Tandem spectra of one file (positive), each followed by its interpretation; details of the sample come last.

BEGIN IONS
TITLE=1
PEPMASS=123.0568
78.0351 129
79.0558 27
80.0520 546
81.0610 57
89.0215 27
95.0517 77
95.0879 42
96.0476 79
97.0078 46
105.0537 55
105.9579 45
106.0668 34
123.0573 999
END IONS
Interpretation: Mass differences fit HNCO to 80.0520, CH3NO to 78.0351. Retention time: 99 s.

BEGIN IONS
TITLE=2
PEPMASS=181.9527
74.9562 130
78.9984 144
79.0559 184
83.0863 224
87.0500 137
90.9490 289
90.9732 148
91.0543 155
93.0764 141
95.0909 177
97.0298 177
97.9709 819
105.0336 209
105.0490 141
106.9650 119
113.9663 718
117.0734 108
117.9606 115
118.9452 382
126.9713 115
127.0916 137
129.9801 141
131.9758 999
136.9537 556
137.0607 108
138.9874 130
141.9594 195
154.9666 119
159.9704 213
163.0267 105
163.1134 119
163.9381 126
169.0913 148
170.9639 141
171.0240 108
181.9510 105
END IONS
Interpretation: Likely inorganic or metal-containing ion. A better scan would help confirm this. Confidence 0.78. Retention time: 84 s.

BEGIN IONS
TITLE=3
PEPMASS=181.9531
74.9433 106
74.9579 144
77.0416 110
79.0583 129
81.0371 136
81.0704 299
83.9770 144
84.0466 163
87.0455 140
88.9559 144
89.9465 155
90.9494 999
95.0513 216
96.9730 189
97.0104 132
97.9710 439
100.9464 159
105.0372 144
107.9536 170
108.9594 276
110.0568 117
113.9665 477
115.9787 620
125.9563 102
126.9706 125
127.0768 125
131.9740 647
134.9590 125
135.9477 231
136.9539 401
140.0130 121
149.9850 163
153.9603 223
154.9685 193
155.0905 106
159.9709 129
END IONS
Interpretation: Likely inorganic or metal-containing ion. A better scan would help confirm this. Confidence 0.78. Retention time: 90 s.

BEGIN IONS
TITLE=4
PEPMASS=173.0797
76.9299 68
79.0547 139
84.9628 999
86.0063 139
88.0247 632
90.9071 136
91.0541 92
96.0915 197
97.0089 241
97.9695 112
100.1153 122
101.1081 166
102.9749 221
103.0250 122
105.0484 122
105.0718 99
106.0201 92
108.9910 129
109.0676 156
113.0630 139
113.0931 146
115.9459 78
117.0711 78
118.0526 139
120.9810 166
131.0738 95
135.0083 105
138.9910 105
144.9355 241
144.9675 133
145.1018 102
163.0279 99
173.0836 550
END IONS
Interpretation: Fragments with one fitting formula: 79.0547 C6H7+. Retention time: 86 s.

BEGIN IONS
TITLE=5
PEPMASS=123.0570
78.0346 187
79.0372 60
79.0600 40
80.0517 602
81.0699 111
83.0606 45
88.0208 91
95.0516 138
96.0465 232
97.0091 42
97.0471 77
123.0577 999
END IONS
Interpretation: Mass differences fit HCN to 96.0465, H2O + NH3 to 88.0208, HNCO to 80.0517, CH3NO to 78.0346. Fragments with one fitting formula: 83.0606 C4H7N2+, 78.0346 C5H4N+. Retention time: 101 s.

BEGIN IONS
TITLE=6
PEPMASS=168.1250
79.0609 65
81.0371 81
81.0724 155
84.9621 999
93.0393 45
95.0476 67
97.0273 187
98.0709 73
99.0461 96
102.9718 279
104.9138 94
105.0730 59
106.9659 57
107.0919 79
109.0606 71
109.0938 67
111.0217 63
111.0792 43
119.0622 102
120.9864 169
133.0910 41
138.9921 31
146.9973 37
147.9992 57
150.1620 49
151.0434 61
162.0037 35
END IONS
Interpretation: Composition C6H18NO4+; not identified further. A better scan would help confirm this. Much of the strong signal is not assigned to this ion. Retention time: 97 s.

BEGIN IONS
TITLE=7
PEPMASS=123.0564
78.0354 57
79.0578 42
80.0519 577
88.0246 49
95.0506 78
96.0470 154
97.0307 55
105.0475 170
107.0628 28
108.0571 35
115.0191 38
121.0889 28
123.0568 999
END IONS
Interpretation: Composition C6H7N2O+; not identified further. A better scan would help confirm this. Retention time: 102 s.

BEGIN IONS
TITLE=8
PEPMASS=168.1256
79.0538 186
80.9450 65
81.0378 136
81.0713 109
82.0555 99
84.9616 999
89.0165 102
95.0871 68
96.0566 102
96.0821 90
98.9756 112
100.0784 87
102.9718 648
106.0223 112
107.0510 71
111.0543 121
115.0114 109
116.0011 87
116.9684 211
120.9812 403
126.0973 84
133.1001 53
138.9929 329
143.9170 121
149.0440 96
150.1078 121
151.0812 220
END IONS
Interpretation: Likely inorganic or metal-containing ion. A better scan would help confirm this. Confidence 0.78. Retention time: 100 s.

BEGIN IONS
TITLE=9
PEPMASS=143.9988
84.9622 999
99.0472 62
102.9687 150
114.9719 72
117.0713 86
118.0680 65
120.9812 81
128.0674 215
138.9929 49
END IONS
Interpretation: Likely inorganic or metal-containing ion. Confidence 0.80. Retention time: 87 s.

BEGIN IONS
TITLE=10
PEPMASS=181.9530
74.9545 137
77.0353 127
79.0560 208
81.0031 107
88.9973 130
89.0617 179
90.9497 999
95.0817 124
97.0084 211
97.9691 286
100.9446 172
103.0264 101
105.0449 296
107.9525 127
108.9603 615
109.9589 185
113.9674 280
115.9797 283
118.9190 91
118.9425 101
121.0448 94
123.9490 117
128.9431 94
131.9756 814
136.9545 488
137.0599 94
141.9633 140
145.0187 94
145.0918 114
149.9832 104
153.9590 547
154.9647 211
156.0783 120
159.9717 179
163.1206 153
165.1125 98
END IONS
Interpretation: Likely inorganic or metal-containing ion. A better scan would help confirm this. Confidence 0.77. Retention time: 96 s.

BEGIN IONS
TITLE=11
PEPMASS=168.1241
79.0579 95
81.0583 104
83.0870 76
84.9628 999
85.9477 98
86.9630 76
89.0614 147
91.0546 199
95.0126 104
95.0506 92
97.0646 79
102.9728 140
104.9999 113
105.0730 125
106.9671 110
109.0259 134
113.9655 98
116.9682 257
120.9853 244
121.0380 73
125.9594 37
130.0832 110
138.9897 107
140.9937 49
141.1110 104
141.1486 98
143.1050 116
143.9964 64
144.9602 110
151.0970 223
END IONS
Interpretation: Composition C6H18NO4+; not identified further. A better scan would help confirm this. Much of the strong signal is not assigned to this ion. Retention time: 99 s.

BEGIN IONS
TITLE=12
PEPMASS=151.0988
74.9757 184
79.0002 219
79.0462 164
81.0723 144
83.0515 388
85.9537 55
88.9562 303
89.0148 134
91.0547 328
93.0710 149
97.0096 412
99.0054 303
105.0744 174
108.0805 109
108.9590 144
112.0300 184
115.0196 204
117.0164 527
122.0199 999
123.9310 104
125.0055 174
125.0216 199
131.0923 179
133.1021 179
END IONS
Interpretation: Mass differences fit HF to 131.0923. Fragments with one fitting formula: 93.0710 C7H9+, 91.0547 C7H7+. Retention time: 85 s.

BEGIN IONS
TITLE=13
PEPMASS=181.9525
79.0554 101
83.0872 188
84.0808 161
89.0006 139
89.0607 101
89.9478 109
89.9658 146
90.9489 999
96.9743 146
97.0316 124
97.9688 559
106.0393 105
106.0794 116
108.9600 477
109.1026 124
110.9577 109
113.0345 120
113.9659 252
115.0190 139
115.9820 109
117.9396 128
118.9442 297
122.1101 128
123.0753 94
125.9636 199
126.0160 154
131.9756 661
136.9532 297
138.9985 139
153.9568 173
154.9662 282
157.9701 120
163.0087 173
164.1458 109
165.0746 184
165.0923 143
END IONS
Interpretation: Likely inorganic or metal-containing ion. A better scan would help confirm this. Confidence 0.78. Retention time: 89 s.

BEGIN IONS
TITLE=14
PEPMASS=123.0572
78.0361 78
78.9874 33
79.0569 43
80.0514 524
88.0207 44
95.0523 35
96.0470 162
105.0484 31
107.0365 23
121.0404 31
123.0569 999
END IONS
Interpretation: Mass differences fit HCN to 96.0470, HNCO to 80.0514, CH3NO to 78.0361. Retention time: 100 s.

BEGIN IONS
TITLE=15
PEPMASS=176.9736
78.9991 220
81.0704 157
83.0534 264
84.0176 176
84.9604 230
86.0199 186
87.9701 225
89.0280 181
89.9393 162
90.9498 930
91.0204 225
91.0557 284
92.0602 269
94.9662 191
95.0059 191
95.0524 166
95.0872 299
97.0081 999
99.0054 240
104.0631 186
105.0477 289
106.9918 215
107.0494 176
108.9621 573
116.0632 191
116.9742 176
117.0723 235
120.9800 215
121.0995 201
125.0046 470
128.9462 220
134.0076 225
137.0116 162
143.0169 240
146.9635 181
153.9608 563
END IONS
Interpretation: Mass differences fit CH2O to 146.9635, HPO3 to 97.0081. Retention time: 87 s.

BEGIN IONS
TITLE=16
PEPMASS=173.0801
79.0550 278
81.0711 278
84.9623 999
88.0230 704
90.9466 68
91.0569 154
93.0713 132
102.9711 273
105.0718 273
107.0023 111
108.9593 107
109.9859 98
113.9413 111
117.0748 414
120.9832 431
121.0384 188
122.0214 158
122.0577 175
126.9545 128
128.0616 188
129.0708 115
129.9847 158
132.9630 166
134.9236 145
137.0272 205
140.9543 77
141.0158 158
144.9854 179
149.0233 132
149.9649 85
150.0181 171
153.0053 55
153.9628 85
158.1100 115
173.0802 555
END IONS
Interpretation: Ion formula probably C8H13O4+. A better scan would help confirm this. Much of the strong signal is not assigned to this ion. Retention time: 88 s.

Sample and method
Organisms in the study include: Mus musculus, Trypanosoma cruzi
Acquired on: maXis
Study: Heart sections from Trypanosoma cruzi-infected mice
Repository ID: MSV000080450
